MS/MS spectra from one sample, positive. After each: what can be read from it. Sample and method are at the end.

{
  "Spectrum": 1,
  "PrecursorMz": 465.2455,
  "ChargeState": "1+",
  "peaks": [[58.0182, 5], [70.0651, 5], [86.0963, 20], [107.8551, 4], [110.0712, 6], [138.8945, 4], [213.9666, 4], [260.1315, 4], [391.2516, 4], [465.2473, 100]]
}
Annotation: By mass alone: 110.0712 C5H8N3+, 86.0963 C5H12N+, 70.0651 C4H8N+. No confident formula. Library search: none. Retention 3.6 min.

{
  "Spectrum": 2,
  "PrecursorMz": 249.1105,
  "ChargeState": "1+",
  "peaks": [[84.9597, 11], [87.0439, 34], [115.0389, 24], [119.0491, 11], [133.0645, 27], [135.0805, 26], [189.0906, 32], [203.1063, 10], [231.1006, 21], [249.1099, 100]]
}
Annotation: Mass differences fit H2O to 231.1006, CH2O2 to 203.1063, C2H4O2 to 189.0906. By mass alone: 135.0805 C9H11O+, 115.0389 C5H7O3+, 87.0439 C4H7O2+. Candidate ion formulas, none certain: C9H18ClN4O2+ (score 0.12, explains 74%). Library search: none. Retention 3.6 min.

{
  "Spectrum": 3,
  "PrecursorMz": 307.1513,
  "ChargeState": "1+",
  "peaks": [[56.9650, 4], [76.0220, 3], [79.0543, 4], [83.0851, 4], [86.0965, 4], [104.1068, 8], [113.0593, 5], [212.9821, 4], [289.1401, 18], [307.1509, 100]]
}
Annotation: Mass differences fit H2O to 289.1401. By mass alone: 113.0593 C6H9O2+, 104.1068 C5H14NO+, 86.0965 C5H12N+, 83.0851 C6H11+, 79.0543 C6H7+. Candidate ion formulas, none certain: C13H27N2O2S2+ (score 0.27, explains 83%). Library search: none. Retention 3.6 min.

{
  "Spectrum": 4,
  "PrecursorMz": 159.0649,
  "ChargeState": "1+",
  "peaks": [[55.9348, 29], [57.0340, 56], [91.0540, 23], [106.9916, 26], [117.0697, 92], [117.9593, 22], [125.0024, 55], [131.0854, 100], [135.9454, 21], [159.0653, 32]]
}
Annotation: Ion formula C7H11O4+; adduct and structure open. A better scan would help confirm this. Retention 3.6 min.

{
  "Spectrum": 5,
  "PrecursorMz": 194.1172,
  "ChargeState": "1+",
  "peaks": [[58.0655, 19, "C3H8N+ loss of C8H8O2"], [81.0334, 1], [84.9599, 1], [91.0542, 1], [95.0492, 1], [107.0488, 4, "C7H7O+ loss of C4H9NO"], [109.0645, 1], [135.0438, 58, "C8H7O2+ loss of C3H9N"], [136.0474, 3], [194.1172, 100, "C11H16NO2+ precursor"]]
}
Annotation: Tentatively (4-carboxyphenyl)methyl-trimethylazanium, C[N+](C)(C)Cc1ccc(C(=O)O)cc1 (C11H16NO2, [M]+). Retention 3.6 min.
Ranked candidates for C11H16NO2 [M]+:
  (4-carboxyphenyl)methyl-trimethylazanium, C[N+](C)(C)Cc1ccc(C(=O)O)cc1 (0.57)
  (3-carboxyphenyl)methyl-trimethylazanium, C[N+](C)(C)Cc1cccc(C(=O)O)c1 (0.06)
  something else (0.37)

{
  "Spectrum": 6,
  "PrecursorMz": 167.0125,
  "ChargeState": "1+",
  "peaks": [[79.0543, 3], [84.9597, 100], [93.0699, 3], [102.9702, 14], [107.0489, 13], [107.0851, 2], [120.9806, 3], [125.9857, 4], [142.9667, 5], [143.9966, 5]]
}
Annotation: Reads as calcium adduct ion (CaC5H7N2O2+). Retention 3.7 min.

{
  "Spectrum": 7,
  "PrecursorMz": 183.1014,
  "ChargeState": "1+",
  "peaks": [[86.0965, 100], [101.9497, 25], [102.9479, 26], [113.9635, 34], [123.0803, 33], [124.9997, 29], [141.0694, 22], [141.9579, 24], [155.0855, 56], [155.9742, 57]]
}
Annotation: Mass differences fit C2H4O2 to 123.0803. By mass alone: 123.0803 C8H11O+. No confident formula. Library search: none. Retention 3.7 min.

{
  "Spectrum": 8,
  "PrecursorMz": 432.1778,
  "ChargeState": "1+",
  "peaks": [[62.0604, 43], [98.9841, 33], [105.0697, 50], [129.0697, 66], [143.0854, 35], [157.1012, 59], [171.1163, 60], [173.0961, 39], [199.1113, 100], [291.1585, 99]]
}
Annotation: Mass differences fit C2H8NO4P to 291.1585. Candidate ion formulas, none certain: C19H31NO8P+ (score 0.83, explains 100%); C24H27NNaO5+ (score 0.09, explains 100%). The first would be C19H30NO8P as [M+H]+. If C19H31NO8P+: fragments: 291.1585 C17H23O4+, 199.1113 C14H15O+, 173.0961 C12H13O+, 171.1163 C13H15+, 157.1012 C12H13+, 143.0854 C11H11+, 129.0697 C10H9+, 105.0697 C8H9+, 98.9841 H4O4P+, 62.0604 C2H8NO+. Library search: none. Retention 3.7 min.

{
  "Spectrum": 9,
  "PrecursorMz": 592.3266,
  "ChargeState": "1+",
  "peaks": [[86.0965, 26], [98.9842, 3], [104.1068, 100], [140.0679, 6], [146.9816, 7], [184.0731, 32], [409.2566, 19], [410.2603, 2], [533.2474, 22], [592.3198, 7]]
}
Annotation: By mass alone: 104.1068 C5H14NO+, 86.0965 C5H12N+. Candidate ion formulas, none certain: C30H51NNaO7S+ (score 0.12, explains 73%). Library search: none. Retention 3.7 min.

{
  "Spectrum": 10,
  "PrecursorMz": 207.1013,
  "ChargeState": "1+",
  "peaks": [[84.9597, 13], [107.0490, 4], [119.0854, 6, "C9H11+ loss of C3H4O3"], [121.0282, 100, "C7H5O2+ loss of C5H10O"], [133.0644, 6, "C9H9O+ loss of C3H6O2"], [147.0804, 4], [147.1166, 3], [184.9690, 6], [189.0903, 3], [207.1014, 30, "C12H15O3+ precursor"]]
}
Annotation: Best ion formula, uncertain: C12H15O3+. A better scan would help confirm this. Retention 3.7 min.

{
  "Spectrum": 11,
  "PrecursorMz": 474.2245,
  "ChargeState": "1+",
  "peaks": [[60.0811, 6, "C3H10N+"], [86.0964, 23, "C5H12N+"], [104.1068, 100, "C5H14NO+"], [105.1102, 2], [124.9993, 5, "C2H6O4P+"], [184.0731, 87, "C5H15NO4P+"], [185.0761, 2], [456.2139, 4], [474.2256, 9, "C22H37NO8P+ precursor"]]
}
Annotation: Best ion formula, uncertain: C22H37NO8P+. Retention 3.8 min.
Ranked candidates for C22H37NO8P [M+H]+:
  CCC=CC=CC(=O)OCC(COP(=O)(O)OCC[N+](C)(C)C)OC(=O)C=CC=CCC (0.36)
  something else (0.64)

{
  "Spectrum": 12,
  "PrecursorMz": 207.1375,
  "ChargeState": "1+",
  "peaks": [[84.9598, 45], [119.0856, 28, "C9H11+ loss of C4H8O2"], [133.0644, 17, "C9H9O+ loss of C4H10O"], [143.9966, 19], [147.0803, 18, "C10H11O+ loss of C3H8O"], [149.0598, 9, "C9H9O2+ loss of C4H10"], [161.0960, 16, "C11H13O+ loss of C2H6O"], [161.1321, 10, "C12H17+ loss of CH2O2"], [184.9687, 22], [207.1374, 100, "C13H19O2+ precursor"]]
}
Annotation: Ion formula C13H19O2+; adduct and structure open. Retention 3.8 min.
Ranked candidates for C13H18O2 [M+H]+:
  1-Phenylpropyl butyrate, CCCC(=O)OC(CC)c1ccccc1 (0.10)
  3-ethyl-6,7-dimethyl-3,4-dihydro-1H-isochromen-8-ol, CCC1Cc2cc(C)c(C)c(O)c2CO1 (0.06)
  something else (0.84)

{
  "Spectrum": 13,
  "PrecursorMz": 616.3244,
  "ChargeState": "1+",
  "peaks": [[60.0812, 2], [84.0809, 2], [86.0965, 21, "C5H12N+"], [91.9081, 2], [104.1067, 28, "C5H14NO+"], [118.9142, 2], [124.9993, 4, "C2H6O4P+"], [156.7994, 2], [184.0731, 100, "C5H15NO4P+"]]
}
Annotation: Tentatively the lipid LPC 22:6;O3 (C30H50NO10P, [M+H]+). Retention 3.8 min.

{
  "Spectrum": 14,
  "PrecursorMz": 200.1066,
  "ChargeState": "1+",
  "peaks": [[71.0494, 4, "C4H7O+ loss of C9H7N"], [74.0965, 31], [83.0491, 5, "C5H7O+ loss of C8H7N"], [100.0755, 6, "C5H10NO+ loss of C8H4"], [130.0649, 14, "C9H8N+ loss of C4H6O"], [155.0847, 4, "C12H11+ loss of CH3NO"], [158.0972, 5, "C11H12N+ loss of C2H2O"], [159.0799, 4, "C11H11O+ loss of C2H3N"], [176.9806, 12], [200.1064, 100, "C13H14NO+ precursor"]]
}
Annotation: Ion formula C13H14NO+; adduct and structure open. Retention 3.8 min.
Ranked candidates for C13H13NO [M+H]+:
  4-oxo-1-phenylcyclohexane-1-carbonitrile, N#CC1(c2ccccc2)CCC(=O)CC1 (0.07)
  5-(1H-indol-3-yl)pent-1-en-3-one, C=CC(=O)CCc1c[nH]c2ccccc12 (0.04)
  something else (0.89)

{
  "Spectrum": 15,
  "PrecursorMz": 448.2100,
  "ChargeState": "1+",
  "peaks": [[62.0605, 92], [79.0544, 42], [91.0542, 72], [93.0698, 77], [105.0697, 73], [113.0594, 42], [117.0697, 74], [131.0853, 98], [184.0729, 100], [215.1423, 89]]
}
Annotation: By mass alone: 131.0853 C10H11+, 117.0697 C9H9+, 113.0594 C6H9O2+, 105.0697 C8H9+, 93.0698 C7H9+, 91.0542 C7H7+, 79.0544 C6H7+, 62.0605 C2H8NO+. Candidate ion formulas, none certain: C19H34N3O7S+ (score 0.37, explains 100%); C27H30NO5+ (score 0.18, explains 100%). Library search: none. Retention 3.8 min.

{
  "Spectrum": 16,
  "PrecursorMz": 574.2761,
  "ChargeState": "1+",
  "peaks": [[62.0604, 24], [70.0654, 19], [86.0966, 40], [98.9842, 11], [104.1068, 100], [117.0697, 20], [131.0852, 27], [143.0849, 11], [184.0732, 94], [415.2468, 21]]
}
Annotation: By mass alone: 143.0849 C11H11+, 131.0852 C10H11+, 117.0697 C9H9+, 104.1068 C5H14NO+, 86.0966 C5H12N+, 70.0654 C4H8N+, 62.0604 C2H8NO+. Candidate ion formulas, none certain: C27H45NO10P+ (score 0.38, explains 100%). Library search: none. Retention 3.8 min.

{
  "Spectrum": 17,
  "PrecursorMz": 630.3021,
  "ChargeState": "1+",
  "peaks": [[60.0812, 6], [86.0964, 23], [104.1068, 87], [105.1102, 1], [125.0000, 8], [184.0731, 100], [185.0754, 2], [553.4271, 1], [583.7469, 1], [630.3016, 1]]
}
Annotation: Candidate ion formulas, none certain: C30H49NO11P+ (score 0.56, explains 78%); C35H45NNaO8+ (score 0.33, explains 78%). The first would be C30H48NO11P as [M+H]+. If C30H49NO11P+: assigned ions: 184.0731 C5H15NO4P+, 125.0000 C2H6O4P+, 104.1068 C5H14NO+, 86.0964 C5H12N+, 60.0812 C3H10N+. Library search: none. Retention 3.9 min.

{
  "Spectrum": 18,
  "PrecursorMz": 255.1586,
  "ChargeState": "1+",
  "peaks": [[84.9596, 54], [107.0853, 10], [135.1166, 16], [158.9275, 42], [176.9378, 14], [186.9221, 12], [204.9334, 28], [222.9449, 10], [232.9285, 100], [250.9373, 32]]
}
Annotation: Ion formula C14H23O4+; adduct and structure open. A better scan would help confirm this. Much of the strong signal is not assigned to this ion. Retention 3.9 min.

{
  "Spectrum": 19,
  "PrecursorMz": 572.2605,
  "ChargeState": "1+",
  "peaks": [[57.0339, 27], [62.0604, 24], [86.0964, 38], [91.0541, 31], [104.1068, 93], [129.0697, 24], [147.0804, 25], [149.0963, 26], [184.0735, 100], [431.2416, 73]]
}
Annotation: Mass differences fit C2H8NO4P to 431.2416. Candidate ion formulas, none certain: C27H43NO10P+ (score 0.84, explains 100%); C32H39NNaO7+ (score 0.09, explains 96%). The first would be C27H42NO10P as [M+H]+. If C27H43NO10P+: fragment formulas: 184.0735 C5H15NO4P+, 149.0963 C10H13O+, 147.0804 C10H11O+, 129.0697 C10H9+, 104.1068 C5H14NO+, 91.0541 C7H7+, 86.0964 C5H12N+, 62.0604 C2H8NO+, 57.0339 C3H5O+. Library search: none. Retention 3.9 min.

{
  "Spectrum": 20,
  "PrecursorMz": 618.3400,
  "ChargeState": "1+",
  "peaks": [[60.0811, 3], [70.0653, 4, "C4H8N+"], [84.0809, 2], [86.0964, 20, "C5H12N+"], [104.1068, 25, "C5H14NO+"], [110.0711, 2], [124.9995, 5, "C2H6O4P+"], [129.1022, 2], [184.0730, 100, "C5H15NO4P+"], [185.0763, 5]]
}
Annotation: Tentatively the lipid PC 22:4;O2 (C30H52NO10P, [M+H]+). A better scan would help confirm this. Retention 3.9 min.

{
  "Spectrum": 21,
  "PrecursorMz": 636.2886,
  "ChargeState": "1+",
  "peaks": [[60.0813, 3], [70.0653, 4, "C4H8N+"], [86.0965, 25, "C5H12N+"], [102.0545, 3], [104.1068, 100, "C5H14NO+"], [110.0710, 2], [136.0756, 4], [184.0734, 19], [453.2237, 4], [577.2162, 12, "C27H39NaO10P+ loss of C3H9N"]]
}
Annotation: Best ion formula, uncertain: C30H48NNaO10P+. Another ion of the same compound would help confirm this. Retention 3.9 min.

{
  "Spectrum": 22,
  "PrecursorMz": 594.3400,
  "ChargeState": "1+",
  "peaks": [[60.0811, 3], [86.0963, 19, "C5H12N+"], [104.1068, 68, "C5H14NO+"], [105.1107, 3], [124.9998, 3], [140.0683, 2], [161.1183, 2], [184.0731, 100, "C5H15NO4P+"], [402.0342, 2], [551.2040, 2]]
}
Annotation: Best ion formula, uncertain: C28H53NO10P+. A better scan would help confirm this. Retention 4.0 min.

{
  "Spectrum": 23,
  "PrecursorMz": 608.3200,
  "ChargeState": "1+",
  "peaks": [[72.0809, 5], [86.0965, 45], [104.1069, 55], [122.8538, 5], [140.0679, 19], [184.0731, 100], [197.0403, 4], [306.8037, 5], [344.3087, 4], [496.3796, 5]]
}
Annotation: By mass alone: 104.1069 C5H14NO+, 86.0965 C5H12N+. No confident formula. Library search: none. Retention 4.0 min.

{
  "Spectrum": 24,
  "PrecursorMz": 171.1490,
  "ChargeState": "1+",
  "peaks": [[55.0547, 7, "C4H7+ loss of C5H12N2O"], [72.0445, 64, "C3H6NO+ loss of C6H13N"], [83.0856, 26, "C6H11+ loss of C3H8N2O"], [89.0708, 100, "C3H9N2O+ loss of C6H10"], [128.0617, 12], [129.0697, 19], [130.9660, 23], [143.0854, 23], [148.9766, 41], [171.1490, 100, "C9H19N2O+ precursor"]]
}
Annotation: C9H19N2O+; most likely C9H18N2O as [M+H]+. No structure assigned. Retention 4.0 min.
Ranked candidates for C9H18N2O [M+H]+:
  3-Cyclohexyl-1,1-dimethylurea, CN(C)C(=O)NC1CCCCC1 (0.49)
  something else (0.51)

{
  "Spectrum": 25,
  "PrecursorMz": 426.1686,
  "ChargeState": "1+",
  "peaks": [[105.0697, 1], [250.1432, 5, "C14H20NO3+ loss of C5H8N2O3S"], [280.0996, 100, "C14H18NO3S+ loss of C5H10N2O3"], [281.1023, 7], [282.1156, 13, "C14H20NO3S+ loss of C5H8N2O3"], [323.1428, 2], [408.1583, 11, "C19H26N3O5S+ loss of H2O"], [409.0896, 1], [409.1411, 8, "C19H25N2O6S+ loss of NH3"], [426.1685, 4, "C19H28N3O6S+ precursor"]]
}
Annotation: Best ion formula, uncertain: C19H28N3O6S+. Retention 4.0 min.
Ranked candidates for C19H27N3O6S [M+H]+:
  NC(CCC(=O)NC(CSCCCc1ccccc1)C(=O)NCC(=O)O)C(=O)O (0.18)
  something else (0.82)

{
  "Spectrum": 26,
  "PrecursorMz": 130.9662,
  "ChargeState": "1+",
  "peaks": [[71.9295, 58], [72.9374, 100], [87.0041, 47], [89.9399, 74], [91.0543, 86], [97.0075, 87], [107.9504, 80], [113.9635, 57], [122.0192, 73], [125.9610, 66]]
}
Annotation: Reads as iron adduct ion (FeC2H5NO2+). Retention 4.0 min.

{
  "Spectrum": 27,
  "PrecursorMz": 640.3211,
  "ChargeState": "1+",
  "peaks": [[70.0654, 33, "C4H8N+"], [84.0808, 17, "C5H10N+"], [86.0965, 46, "C5H12N+"], [104.1069, 100, "C5H14NO+"], [120.0806, 9, "C8H10N+"], [129.1021, 15], [146.9816, 5, "C2H5NaO4P+"], [184.0730, 12], [457.2567, 23], [581.2463, 11, "C27H43NaO10P+ loss of C3H9N"]]
}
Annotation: Tentatively the lipid PC 22:4;O2 (C30H52NO10P, [M+Na]+). A better scan would help confirm this. Retention 4.0 min.

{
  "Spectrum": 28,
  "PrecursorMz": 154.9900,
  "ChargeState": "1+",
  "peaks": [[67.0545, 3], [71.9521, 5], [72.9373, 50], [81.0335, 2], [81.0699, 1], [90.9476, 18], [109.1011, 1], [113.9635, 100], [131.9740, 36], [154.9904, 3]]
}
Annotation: Reads as inorganic or metal-containing ion. Retention 4.0 min.

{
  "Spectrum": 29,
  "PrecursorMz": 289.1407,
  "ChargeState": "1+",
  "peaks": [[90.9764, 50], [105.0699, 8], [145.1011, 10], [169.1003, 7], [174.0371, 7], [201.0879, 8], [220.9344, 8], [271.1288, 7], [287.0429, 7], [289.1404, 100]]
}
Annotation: Best ion formula, uncertain: C15H22NaO4+. A better scan would help confirm this. Retention 4.0 min.

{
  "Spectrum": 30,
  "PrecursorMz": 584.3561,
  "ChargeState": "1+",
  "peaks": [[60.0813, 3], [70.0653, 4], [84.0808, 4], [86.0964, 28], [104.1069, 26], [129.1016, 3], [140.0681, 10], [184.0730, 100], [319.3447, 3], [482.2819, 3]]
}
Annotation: By mass alone: 104.1069 C5H14NO+, 86.0964 C5H12N+. No confident formula. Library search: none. Retention 4.0 min.

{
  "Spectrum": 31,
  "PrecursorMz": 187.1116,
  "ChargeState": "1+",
  "peaks": [[88.0215, 29], [91.0540, 11, "C7H7+ loss of C6H8O"], [117.0699, 20, "C9H9+ loss of C4H6O"], [131.0854, 23, "C10H11+ loss of C3H4O"], [141.0697, 11, "C11H9+ loss of C2H6O"], [145.0644, 7, "C10H9O+ loss of C3H6"], [145.1016, 27, "C11H13+ loss of C2H2O"], [159.1169, 14, "C12H15+ loss of CO"], [169.1012, 7, "C13H13+ loss of H2O"], [187.1114, 100, "C13H15O+ precursor"]]
}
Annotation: Ion formula C13H15O+; adduct and structure open. Retention 4.0 min.

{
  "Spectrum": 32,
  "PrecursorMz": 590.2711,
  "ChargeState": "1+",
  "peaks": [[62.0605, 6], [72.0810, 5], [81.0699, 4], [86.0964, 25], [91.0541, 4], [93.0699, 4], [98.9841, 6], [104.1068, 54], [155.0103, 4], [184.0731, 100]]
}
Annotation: By mass alone: 104.1068 C5H14NO+, 86.0964 C5H12N+, 62.0605 C2H8NO+. Candidate ion formulas, none certain: C27H45NO11P+ (score 0.28, explains 87%); C32H41NNaO8+ (score 0.08, explains 87%). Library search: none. Retention 4.1 min.

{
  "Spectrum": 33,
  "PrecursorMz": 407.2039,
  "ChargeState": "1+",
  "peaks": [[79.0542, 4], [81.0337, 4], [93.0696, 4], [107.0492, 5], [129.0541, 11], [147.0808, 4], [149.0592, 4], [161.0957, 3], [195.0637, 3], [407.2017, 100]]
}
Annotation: By mass alone: 107.0492 C7H7O+, 93.0696 C7H9+, 81.0337 C5H5O+, 79.0542 C6H7+. No confident formula. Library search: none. Retention 4.1 min.

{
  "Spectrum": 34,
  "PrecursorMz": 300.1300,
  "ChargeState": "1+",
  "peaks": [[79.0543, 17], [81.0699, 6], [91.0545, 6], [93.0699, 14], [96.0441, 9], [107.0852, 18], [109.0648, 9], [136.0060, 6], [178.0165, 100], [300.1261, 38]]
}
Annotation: By mass alone: 109.0648 C7H9O+, 107.0852 C8H11+, 96.0441 C5H6NO+, 93.0699 C7H9+, 91.0545 C7H7+, 81.0699 C6H9+, 79.0543 C6H7+. No confident formula. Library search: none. Retention 4.1 min.

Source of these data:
Source: Mus musculus
Instrument: Q Exactive
Preparation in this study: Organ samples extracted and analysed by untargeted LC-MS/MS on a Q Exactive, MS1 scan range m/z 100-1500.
Material: heart
Sex: female
Data set: ABX 3D Mouse Plates 22-28
Tags: 3DMouse
